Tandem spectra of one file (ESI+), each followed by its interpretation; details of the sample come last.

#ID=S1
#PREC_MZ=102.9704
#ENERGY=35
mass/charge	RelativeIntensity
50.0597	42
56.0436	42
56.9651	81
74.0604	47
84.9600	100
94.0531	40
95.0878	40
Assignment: Reads as inorganic or metal-containing ion. This scan alone may not settle the call. Confidence 0.78. Elutes at 14.0 min.

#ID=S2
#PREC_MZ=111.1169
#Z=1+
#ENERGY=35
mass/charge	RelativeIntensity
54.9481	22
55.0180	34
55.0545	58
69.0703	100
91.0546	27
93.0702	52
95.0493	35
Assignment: Ion formula C8H15+; adduct and structure open. The spectrum may be mixed. Elutes at 14.0 min.

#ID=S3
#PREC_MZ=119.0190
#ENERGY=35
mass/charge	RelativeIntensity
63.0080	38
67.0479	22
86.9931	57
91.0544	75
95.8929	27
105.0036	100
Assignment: Probably not a sample metabolite as such: magnesium adduct ion, MgC2H7O4+. This scan alone may not settle the call. Confidence 0.73. Elutes at 14.0 min.

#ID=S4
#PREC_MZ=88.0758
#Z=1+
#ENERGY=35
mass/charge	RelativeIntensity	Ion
50.2538	8
51.7881	7
53.4861	8
54.2886	8
56.5657	8
70.0656	43	C4H8N+ (H2O lost)
88.0761	100	precursor
Assignment: Ion C4H10NO+, likely [M+H]+ of C4H9NO; structure open. This scan alone may not settle the call. Confidence 0.72. Elutes at 14.0 min.
Possible structures for C4H9NO [M+H]+ (probability): 2-(1-Aziridinyl)ethanol, OCCN1CC1: 0.24; 2-aminobut-3-en-2-ol, C=CC(C)(N)O: 0.05; 1,2-dimethylaziridin-2-ol, CN1CC1(C)O: 0.04; not listed: 0.67

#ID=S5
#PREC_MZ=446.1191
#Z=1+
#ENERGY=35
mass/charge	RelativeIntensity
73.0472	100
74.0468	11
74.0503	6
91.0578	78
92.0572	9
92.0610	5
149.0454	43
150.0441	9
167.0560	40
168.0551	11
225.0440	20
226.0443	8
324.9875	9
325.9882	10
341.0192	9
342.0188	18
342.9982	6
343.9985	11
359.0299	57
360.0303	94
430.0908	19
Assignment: Reads as siloxane background ion. Confidence 0.95. Elutes at 14.0 min.

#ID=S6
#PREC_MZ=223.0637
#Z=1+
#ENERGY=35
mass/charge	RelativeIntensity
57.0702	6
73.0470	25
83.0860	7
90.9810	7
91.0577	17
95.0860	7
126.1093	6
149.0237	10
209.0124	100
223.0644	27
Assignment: Reads as metal adduct ion. Confidence 0.55. Elutes at 14.0 min.

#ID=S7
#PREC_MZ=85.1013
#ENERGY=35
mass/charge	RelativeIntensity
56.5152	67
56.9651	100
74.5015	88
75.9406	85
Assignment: Ion formula C6H13+; adduct and structure open. This scan alone may not settle the call. Some main peaks are unassigned, so the spectrum may be mixed. The spectrum may be mixed. Elutes at 14.0 min.

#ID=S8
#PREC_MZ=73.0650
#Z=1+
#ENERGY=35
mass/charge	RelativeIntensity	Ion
53.9179	17
55.0546	100	C4H7+ (H2O lost)
55.7954	17
65.5499	18
68.9496	17
73.0652	49	precursor
Assignment: Ion formula C4H9O+; adduct and structure open. Confidence 0.94. Elutes at 14.0 min.
Possible structures for C4H8O [M+H]+ (probability): 2-methylpropanal, CC(C)C=O: 0.34; Butanone, CCC(C)=O: 0.10; Butanal, CCCC=O: 0.07; not listed: 0.49

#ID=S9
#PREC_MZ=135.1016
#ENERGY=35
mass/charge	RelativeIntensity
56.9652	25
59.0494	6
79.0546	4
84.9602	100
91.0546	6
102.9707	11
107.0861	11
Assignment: Best ion formula, uncertain: C6H15O3+. Some main peaks are unassigned, so the spectrum may be mixed. The spectrum may be mixed. Elutes at 14.0 min.

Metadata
Sample origin: Vibrio cholerae
Instrument: Thermo Fusion Orbitrap
Method: rp pos
Strain: N16961 background
Material: bacterial cells
Dataset: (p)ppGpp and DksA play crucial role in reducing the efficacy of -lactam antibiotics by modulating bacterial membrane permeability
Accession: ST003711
